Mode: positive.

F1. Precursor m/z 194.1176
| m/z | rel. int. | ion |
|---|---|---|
| 58.0659 | 21 | C3H8N+ |
| 84.9604 | 2 |  |
| 107.0498 | 2 |  |
| 135.0441 | 61 | C8H7O2+ loss of C3H9N |
| 136.0474 | 2 |  |
| 194.1176 | 100 | C11H16NO2+ precursor |
What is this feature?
Tentatively (4-carboxyphenyl)methyl-trimethylazanium, C[N+](C)(C)Cc1ccc(C(=O)O)cc1 (C11H16NO2, [M]+). It comes off at 0.0 min.
Ranked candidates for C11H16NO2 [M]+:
  (4-carboxyphenyl)methyl-trimethylazanium, C[N+](C)(C)Cc1ccc(C(=O)O)cc1 (58%)
  (3-carboxyphenyl)methyl-trimethylazanium, C[N+](C)(C)Cc1cccc(C(=O)O)c1 (6%)
  none of these (36%)

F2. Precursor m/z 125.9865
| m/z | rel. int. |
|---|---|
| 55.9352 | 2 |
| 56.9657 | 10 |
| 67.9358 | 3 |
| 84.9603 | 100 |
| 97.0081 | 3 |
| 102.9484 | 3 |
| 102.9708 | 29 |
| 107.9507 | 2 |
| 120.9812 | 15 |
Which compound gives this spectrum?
Likely calcium adduct ion: CaC3H4NO2+. It comes off at 0.1 min.

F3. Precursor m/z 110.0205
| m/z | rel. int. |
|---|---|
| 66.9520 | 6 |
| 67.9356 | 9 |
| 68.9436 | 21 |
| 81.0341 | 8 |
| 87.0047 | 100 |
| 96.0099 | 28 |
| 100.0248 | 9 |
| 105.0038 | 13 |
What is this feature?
Likely magnesium adduct ion: MgC2H4N3O+. It comes off at 0.2 min.

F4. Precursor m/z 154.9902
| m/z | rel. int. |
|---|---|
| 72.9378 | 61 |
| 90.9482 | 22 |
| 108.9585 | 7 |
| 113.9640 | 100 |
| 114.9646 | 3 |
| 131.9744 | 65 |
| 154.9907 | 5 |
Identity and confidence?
Likely inorganic or metal-containing ion. It comes off at 0.2 min.

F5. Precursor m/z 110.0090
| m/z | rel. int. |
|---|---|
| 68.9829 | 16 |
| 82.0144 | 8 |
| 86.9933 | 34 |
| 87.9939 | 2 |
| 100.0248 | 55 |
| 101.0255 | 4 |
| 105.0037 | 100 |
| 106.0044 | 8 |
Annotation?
Likely magnesium adduct ion: MgC3H4NO2+. It comes off at 0.2 min.

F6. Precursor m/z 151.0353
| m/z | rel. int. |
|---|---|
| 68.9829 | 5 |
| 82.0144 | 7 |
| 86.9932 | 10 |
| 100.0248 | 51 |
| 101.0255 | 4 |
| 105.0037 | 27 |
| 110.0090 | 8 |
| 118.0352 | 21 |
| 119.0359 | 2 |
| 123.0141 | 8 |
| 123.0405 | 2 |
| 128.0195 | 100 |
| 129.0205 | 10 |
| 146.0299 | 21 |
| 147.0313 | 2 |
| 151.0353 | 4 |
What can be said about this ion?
Likely magnesium adduct ion: MgC5H7N2O2+. It comes off at 0.2 min.

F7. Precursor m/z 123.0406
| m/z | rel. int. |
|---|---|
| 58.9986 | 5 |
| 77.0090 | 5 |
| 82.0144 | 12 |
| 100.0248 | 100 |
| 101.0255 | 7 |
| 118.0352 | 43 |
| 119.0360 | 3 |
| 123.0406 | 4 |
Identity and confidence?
Likely magnesium adduct ion: MgC4H7N2O+. It comes off at 0.2 min.

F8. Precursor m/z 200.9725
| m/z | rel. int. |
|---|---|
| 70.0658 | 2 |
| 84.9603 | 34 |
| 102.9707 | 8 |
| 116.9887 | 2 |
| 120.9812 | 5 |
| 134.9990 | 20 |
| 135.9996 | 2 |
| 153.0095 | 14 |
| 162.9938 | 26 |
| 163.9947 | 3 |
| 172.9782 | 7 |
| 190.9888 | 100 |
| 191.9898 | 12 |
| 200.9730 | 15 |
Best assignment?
Likely calcium adduct ion: CaC8H3NO3+. It comes off at 0.2 min.

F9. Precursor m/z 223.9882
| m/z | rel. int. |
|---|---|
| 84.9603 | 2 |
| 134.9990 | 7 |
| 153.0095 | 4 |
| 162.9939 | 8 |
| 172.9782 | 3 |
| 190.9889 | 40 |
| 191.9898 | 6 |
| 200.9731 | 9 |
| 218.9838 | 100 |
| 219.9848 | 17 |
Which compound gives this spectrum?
Likely metal adduct ion. It comes off at 0.2 min.

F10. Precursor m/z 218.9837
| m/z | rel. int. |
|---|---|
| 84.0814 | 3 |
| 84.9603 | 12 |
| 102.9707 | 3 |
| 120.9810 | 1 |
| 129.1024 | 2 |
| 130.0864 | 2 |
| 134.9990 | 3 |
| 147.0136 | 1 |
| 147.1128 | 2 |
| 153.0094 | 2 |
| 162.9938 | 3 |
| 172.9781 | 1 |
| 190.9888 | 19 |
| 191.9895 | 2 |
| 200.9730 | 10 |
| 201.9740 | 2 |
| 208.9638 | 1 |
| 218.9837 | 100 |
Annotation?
Likely inorganic or metal-containing ion. A better scan would help confirm this. It comes off at 0.2 min.

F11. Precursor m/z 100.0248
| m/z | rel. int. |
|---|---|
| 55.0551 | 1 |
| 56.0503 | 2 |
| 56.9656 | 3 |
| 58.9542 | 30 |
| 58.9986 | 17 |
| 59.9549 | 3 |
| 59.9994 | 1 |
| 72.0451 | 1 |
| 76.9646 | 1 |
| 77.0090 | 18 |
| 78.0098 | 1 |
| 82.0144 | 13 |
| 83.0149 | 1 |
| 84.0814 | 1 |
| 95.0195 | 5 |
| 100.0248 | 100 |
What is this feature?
Likely magnesium adduct ion: MgC2H6NO2+. It comes off at 0.2 min.

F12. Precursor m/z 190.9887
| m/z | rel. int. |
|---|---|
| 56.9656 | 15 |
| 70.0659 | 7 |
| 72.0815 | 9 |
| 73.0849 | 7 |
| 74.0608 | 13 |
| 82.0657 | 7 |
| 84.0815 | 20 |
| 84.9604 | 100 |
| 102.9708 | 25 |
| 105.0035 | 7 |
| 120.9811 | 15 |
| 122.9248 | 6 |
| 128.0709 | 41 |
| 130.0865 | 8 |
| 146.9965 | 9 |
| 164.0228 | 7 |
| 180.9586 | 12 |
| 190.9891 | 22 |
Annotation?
Likely calcium adduct ion: CaC4H8N2O2Cl+. It comes off at 0.3 min.

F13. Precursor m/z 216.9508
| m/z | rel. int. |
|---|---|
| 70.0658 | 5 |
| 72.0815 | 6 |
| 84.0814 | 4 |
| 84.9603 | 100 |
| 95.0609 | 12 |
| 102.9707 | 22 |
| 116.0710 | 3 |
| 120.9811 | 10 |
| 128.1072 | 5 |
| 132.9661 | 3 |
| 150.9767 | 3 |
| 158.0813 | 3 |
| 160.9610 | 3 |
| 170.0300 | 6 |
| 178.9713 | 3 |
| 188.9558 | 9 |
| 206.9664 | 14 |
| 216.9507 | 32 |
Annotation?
Likely inorganic or metal-containing ion. A better scan would help confirm this. It comes off at 0.3 min.

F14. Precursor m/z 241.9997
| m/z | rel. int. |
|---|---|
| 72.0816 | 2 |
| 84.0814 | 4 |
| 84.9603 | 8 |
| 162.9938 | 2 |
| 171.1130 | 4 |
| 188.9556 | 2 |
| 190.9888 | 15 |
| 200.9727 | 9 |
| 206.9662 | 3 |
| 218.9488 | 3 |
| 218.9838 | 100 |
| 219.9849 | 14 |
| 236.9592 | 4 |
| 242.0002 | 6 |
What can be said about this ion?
Likely inorganic or metal-containing ion. It comes off at 0.3 min.

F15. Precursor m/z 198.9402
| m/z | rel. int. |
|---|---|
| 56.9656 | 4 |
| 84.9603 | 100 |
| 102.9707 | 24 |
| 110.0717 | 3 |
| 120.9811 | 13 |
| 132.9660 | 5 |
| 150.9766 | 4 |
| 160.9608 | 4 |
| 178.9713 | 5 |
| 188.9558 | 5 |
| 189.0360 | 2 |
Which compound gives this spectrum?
Likely inorganic or metal-containing ion. It comes off at 0.3 min.

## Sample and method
Source: Rattus norvegicus
Instrument: Q Exactive
Study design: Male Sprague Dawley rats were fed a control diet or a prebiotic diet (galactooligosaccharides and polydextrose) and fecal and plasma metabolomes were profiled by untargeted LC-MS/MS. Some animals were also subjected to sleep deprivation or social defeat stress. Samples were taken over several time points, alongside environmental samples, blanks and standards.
Sleep: sleep deprivation
Extract: methanol-water methanol-water (1:1)
Material: feces
Method: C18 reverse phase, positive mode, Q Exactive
Treatment: control diet
Strain: Sprague Dawley
Time: time point 4
Latitude and longitude as deposited: 42.06 N, 87.67 W
Study: ONR Primary - Stool and Plasma
Repository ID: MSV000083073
